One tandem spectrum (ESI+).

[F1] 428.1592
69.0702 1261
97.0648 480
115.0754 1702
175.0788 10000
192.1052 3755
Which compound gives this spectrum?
By mass alone: 115.0754 C6H11O2+, 69.0702 C5H9+. Formula: undetermined. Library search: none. Eluted at 1.7 min.

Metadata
Organism: Homo sapiens
Instrument: Q Exactive
Material: urine
Method: C18 RP-UHPLC, positive mode, Q Exactive
Clinical group: no diabetes, overweight
Dataset: IIN - Seed Urine Data
